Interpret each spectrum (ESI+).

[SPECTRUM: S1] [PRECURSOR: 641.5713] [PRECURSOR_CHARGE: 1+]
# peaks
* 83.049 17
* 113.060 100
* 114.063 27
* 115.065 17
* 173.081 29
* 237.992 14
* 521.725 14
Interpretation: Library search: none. Ranked ion formulas (unconfirmed): C39H77O6+ 0.65. If right, neutral C39H76O6, [M+H]+. If C39H77O6+: peaks explained: 173.081 C8H13O4+, 113.060 C6H9O2+, 83.049 C5H7O+. Retention time: 862 s. CE 30.

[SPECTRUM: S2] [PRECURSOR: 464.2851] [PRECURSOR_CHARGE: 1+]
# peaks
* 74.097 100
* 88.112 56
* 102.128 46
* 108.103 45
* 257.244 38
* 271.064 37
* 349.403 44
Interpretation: Ion formula probably C22H42NO9+. Another ion of the same compound would help confirm this. Retention time: 863 s. CE 30.
Assigned peaks: m/z 102.128 C6H16N+; m/z 88.112 C5H14N+; m/z 74.097 C4H12N+

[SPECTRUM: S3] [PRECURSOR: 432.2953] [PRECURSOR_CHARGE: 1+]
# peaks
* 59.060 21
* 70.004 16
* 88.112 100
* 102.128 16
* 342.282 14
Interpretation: Ion formula probably C22H42NO7+. A better scan would help confirm this. The spectrum may be mixed. Retention time: 863 s. CE 30.
Assigned peaks: m/z 102.128 C6H16N+; m/z 88.112 C5H14N+

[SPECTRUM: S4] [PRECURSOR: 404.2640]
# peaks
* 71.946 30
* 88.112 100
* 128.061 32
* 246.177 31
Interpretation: Ion formula probably C20H38NO7+. A better scan would help confirm this. Retention time: 861 s. CE 30.
Assigned peaks: m/z 128.061 C10H8+•; m/z 88.112 C5H14N+

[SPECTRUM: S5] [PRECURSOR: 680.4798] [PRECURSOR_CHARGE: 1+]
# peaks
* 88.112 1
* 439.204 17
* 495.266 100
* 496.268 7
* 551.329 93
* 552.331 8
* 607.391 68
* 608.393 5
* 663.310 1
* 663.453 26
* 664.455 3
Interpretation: [M+NH4]+ of C42H63O4P; best candidate, uncertain: Tris(2,4-di-tert-butylphenyl)phosphate, CC(C)(C)c1ccc(OP(=O)(Oc2ccc(C(C)(C)C)cc2C(C)(C)C)Oc2ccc(C(C)(C)C)cc2C(C)(C)C)c(C(C)(C)C)c1. Likely class: Organic phosphoric acids and derivatives. Retention time: 864 s. CE 30.
Possible structures for C42H63O4P [M+NH4]+ (probability): Tris(2,4-di-tert-butylphenyl)phosphate, CC(C)(C)c1ccc(OP(=O)(Oc2ccc(C(C)(C)C)cc2C(C)(C)C)Oc2ccc(C(C)(C)C)cc2C(C)(C)C)c(C(C)(C)C)c1: 70%; tris(3,5-ditert-butylphenyl) phosphate, CC(C)(C)c1cc(OP(=O)(Oc2cc(C(C)(C)C)cc(C(C)(C)C)c2)Oc2cc(C(C)(C)C)cc(C(C)(C)C)c2)cc(C(C)(C)C)c1: 4%; something else: 26%
Assigned peaks: m/z 663.453 C42H64O4P+ (NH3 lost); m/z 607.391 C38H56O4P+ (C4H11N lost); m/z 551.329 C34H48O4P+; m/z 495.266 C30H40O4P+; m/z 439.204 C26H32O4P+

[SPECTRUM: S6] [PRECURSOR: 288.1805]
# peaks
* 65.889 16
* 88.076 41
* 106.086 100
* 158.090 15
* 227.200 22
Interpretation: Ion formula probably C14H26NO5+. A better scan would help confirm this. The spectrum may be mixed. Retention time: 865 s. CE 30.
Assigned peaks: m/z 106.086 C4H12NO2+; m/z 88.076 C4H10NO+

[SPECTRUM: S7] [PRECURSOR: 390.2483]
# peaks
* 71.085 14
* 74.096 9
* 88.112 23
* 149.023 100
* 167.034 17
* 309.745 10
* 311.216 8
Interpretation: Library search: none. No confident formula. Small ions: 88.112 C5H14N+, 74.096 C4H12N+, 71.085 C5H11+. Retention time: 862 s. CE 30.

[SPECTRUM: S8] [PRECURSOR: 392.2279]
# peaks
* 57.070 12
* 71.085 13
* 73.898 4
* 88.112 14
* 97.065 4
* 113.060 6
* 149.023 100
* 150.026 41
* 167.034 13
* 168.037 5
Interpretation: Ion formula probably C18H34NO8+. This spectrum alone may not be enough to confirm it. The spectrum may be mixed. Retention time: 862 s. CE 30.
Assigned peaks: m/z 167.034 C8H7O4+; m/z 149.023 C8H5O3+; m/z 113.060 C6H9O2+; m/z 97.065 C6H9O+; m/z 71.085 C5H11+; m/z 57.070 C4H9+

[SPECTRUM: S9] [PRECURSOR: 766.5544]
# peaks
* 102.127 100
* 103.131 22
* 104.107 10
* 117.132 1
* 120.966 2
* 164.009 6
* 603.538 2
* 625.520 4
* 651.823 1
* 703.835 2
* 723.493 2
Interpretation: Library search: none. No confident formula. Small ions: 104.107 C5H14NO+, 102.127 C6H16N+. The spectrum may be mixed. Retention time: 861 s. CE 30.

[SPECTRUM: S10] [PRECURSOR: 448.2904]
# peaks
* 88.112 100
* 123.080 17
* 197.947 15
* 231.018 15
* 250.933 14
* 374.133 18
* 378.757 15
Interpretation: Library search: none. Ranked ion formulas (unconfirmed): C22H42NO8+ 0.29. Small ions: 123.080 C8H11O+, 88.112 C5H14N+. Retention time: 862 s. CE 30.

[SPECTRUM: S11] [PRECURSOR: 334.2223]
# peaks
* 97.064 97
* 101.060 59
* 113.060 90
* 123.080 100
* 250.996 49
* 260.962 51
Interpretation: Ion formula probably C16H32NO6+. The spectrum may be mixed. Retention time: 863 s. CE 30.
Possible structures for C16H28O6 [M+NH4]+ (probability): CCCCOC1C(C2COC(C)(C)O2)OC2OC(C)(C)OC21: 11%; COC(=O)CCCCC1OC(CC(C)CC(=O)OC)OC1C: 3%; something else: 86%
Assigned peaks: m/z 123.080 C8H11O+; m/z 113.060 C6H9O2+; m/z 101.060 C5H9O2+; m/z 97.064 C6H9O+

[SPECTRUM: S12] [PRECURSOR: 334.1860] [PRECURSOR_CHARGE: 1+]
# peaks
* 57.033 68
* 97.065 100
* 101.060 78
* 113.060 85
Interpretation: Ion formula probably C15H28NO7+. Retention time: 861 s. CE 30.
Assigned peaks: m/z 113.060 C6H9O2+; m/z 101.060 C5H9O2+; m/z 97.065 C6H9O+; m/z 57.033 C3H5O+

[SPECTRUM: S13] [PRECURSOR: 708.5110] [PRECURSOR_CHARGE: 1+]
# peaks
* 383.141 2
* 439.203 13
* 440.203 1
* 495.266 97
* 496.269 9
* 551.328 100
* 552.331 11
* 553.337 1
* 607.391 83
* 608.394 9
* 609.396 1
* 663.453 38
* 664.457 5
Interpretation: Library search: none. Ranked ion formulas (unconfirmed): C44H71NO4P+ 0.43. Losses from the precursor: C2H7N to 663.453. Retention time: 861 s. CE 30.

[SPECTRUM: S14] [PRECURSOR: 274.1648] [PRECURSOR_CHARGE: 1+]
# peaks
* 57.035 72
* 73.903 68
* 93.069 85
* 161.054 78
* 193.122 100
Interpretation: Ion formula probably C13H24NO5+. The spectrum may be mixed. Retention time: 865 s. CE 30.

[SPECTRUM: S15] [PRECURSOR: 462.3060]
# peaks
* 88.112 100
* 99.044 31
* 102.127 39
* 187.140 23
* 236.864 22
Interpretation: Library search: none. Ranked ion formulas (unconfirmed): C23H44NO8+ 0.83. Small ions: 102.127 C6H16N+, 99.044 C5H7O2+, 88.112 C5H14N+. The spectrum may be mixed. Retention time: 864 s. CE 30.

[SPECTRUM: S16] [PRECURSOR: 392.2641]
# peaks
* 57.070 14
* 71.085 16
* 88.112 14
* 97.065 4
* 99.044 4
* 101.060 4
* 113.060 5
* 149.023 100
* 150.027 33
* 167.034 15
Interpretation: Ion formula probably C19H38NO7+. Another ion of the same compound would help confirm this. The spectrum may be mixed. Retention time: 863 s. CE 30.
Assigned peaks: m/z 167.034 C8H7O4+; m/z 149.023 C8H5O3+; m/z 113.060 C6H9O2+; m/z 97.065 C6H9O+; m/z 88.112 C5H14N+; m/z 71.085 C5H11+; m/z 57.070 C4H9+

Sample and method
Organism: Caenorhabditis elegans
Instrument: Thermo Orbitrap ID-X Tribrid
Sample: genotype: osm-8(dr170) mutant; medium: NGM plates with OP50, 51 mM NaCl; material: whole worms (day 1 adults); method: positive mode lipidomics, C18; time: day 1 adult; sample source: C.Elegans tissue
Dataset: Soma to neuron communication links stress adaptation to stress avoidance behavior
